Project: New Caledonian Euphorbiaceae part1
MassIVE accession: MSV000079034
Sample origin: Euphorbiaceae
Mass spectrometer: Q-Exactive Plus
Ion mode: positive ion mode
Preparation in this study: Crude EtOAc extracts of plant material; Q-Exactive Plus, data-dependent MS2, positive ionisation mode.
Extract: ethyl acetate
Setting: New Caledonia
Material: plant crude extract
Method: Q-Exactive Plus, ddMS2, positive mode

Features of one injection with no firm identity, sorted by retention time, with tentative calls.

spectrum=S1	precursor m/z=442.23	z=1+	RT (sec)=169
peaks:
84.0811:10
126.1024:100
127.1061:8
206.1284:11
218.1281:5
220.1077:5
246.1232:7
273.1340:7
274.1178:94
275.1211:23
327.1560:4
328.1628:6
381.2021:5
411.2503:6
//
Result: By mass alone: 84.0811 C5H10N+. Formula: undetermined. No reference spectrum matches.

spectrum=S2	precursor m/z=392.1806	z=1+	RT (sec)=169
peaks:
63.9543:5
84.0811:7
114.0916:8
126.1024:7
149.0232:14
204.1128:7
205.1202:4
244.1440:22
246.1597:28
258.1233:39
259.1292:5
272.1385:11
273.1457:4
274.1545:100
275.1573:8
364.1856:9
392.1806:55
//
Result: By mass alone: 114.0916 C6H12NO+, 84.0811 C5H10N+. Formula: undetermined. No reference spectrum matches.

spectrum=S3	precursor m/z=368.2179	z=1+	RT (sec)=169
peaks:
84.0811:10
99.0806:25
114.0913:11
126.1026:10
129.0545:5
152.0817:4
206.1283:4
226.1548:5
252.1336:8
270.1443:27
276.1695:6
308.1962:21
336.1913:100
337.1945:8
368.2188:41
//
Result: By mass alone: 114.0913 C6H12NO+, 99.0806 C6H11O+, 84.0811 C5H10N+. Formula: undetermined. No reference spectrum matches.

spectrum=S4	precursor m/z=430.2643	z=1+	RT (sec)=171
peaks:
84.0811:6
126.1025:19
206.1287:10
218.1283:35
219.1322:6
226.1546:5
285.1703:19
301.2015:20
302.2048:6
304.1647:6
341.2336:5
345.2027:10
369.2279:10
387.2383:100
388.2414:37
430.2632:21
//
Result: By mass alone: 84.0811 C5H10N+. Formula: undetermined. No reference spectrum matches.

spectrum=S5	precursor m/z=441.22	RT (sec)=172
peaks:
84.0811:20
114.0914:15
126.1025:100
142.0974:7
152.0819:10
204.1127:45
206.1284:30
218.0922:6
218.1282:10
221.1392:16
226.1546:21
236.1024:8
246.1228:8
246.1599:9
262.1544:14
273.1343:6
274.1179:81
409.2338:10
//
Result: By mass alone: 152.0819 C7H10N3O+, 142.0974 C6H12N3O+, 114.0914 C6H12NO+, 84.0811 C5H10N+. Formula: undetermined. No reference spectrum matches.

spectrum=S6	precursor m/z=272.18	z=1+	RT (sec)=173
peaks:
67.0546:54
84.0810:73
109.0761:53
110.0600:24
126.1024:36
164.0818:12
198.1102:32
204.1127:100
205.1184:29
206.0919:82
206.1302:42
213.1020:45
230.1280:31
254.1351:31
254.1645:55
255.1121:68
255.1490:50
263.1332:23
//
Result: By mass alone: 110.0600 C6H8NO+, 109.0761 C6H9N2+, 84.0810 C5H10N+, 67.0546 C5H7+. Formula: undetermined. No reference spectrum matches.

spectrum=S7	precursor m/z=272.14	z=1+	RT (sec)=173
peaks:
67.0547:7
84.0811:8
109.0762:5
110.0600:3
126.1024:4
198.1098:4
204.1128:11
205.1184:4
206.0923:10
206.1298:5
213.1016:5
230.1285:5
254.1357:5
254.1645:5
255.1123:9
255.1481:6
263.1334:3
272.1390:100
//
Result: By mass alone: 110.0600 C6H8NO+, 109.0762 C6H9N2+, 84.0811 C5H10N+, 67.0547 C5H7+. Formula: undetermined. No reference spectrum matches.

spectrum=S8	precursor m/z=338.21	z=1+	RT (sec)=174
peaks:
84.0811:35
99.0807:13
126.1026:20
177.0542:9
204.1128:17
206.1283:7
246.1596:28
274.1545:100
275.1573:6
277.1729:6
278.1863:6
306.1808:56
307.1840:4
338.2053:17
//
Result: By mass alone: 99.0807 C6H11O+, 84.0811 C5H10N+. Formula: undetermined. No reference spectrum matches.

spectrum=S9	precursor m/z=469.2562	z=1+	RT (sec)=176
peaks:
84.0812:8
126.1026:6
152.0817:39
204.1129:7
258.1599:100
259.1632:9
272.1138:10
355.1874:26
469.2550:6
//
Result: By mass alone: 152.0817 C7H10N3O+, 84.0812 C5H10N+. Formula: undetermined. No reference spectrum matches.

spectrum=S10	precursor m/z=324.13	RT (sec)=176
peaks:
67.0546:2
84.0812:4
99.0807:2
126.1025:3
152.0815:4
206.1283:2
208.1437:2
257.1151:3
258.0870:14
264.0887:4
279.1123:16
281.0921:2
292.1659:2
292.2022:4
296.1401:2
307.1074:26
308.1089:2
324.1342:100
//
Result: By mass alone: 152.0815 C7H10N3O+, 99.0807 C6H11O+, 84.0812 C5H10N+, 67.0546 C5H7+. Formula: undetermined. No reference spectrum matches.

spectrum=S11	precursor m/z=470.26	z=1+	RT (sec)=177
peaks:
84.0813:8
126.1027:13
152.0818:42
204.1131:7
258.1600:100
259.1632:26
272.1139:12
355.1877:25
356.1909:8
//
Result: By mass alone: 152.0818 C7H10N3O+, 84.0813 C5H10N+. Formula: undetermined. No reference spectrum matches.

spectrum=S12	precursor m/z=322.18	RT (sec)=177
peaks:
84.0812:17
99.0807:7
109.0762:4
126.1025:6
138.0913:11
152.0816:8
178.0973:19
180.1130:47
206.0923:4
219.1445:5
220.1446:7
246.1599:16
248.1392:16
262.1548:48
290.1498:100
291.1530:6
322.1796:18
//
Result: By mass alone: 138.0913 C8H12NO+, 99.0807 C6H11O+, 84.0812 C5H10N+. Formula: undetermined. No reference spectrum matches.

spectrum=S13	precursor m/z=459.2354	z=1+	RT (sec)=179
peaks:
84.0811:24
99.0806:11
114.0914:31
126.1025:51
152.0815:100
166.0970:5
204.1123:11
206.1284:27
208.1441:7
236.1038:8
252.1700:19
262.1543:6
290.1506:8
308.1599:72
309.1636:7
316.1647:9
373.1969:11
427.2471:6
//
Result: By mass alone: 166.0970 C8H12N3O+, 152.0815 C7H10N3O+, 114.0914 C6H12NO+, 99.0806 C6H11O+, 84.0811 C5H10N+. Formula: undetermined. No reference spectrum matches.

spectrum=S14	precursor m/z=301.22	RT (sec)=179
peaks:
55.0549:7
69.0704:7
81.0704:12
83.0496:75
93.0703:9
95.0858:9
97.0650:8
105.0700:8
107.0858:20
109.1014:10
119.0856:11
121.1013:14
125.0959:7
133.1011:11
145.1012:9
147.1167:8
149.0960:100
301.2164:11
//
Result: By mass alone: 109.1014 C8H13+, 97.0650 C6H9O+, 95.0858 C7H11+, 93.0703 C7H9+, 83.0496 C5H7O+, 81.0704 C6H9+, 69.0704 C5H9+, 55.0549 C4H7+. Formula: undetermined. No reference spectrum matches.

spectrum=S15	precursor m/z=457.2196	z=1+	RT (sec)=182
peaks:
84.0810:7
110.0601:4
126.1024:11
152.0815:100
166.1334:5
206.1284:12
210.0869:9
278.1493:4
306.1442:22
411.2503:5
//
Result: By mass alone: 152.0815 C7H10N3O+, 84.0810 C5H10N+. Formula: undetermined. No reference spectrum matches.
